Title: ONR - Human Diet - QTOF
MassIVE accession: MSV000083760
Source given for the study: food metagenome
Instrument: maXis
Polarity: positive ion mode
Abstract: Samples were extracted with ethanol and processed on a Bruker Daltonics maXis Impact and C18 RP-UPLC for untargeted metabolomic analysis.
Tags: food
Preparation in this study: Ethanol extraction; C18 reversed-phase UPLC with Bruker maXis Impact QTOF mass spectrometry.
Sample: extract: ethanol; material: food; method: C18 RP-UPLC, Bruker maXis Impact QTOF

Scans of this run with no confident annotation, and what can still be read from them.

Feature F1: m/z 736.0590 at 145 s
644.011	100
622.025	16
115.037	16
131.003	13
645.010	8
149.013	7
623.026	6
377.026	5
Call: Tentative formulas, best first: C20H28NNaO25P+ (score 0.16, explains 100%).

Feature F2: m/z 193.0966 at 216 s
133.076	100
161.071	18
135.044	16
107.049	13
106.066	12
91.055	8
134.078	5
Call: Losses from the precursor: CH4O to 161.071, C2H4O2 to 133.076. Tentative formulas, best first: C10H13N2O2+ (score 0.63, explains 93%). If right, neutral C10H12N2O2, [M+H]+. Under C10H13N2O2+: peaks explained: 161.071 C9H9N2O+, 135.044 C8H7O2+, 133.076 C8H9N2+, 107.049 C7H7O+, 106.066 C7H8N+, 91.055 C7H7+.

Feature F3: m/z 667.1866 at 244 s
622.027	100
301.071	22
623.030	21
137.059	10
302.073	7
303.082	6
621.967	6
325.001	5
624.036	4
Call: Ion formula probably C30H35O17+. Some main peaks are unassigned, so the spectrum may be mixed.
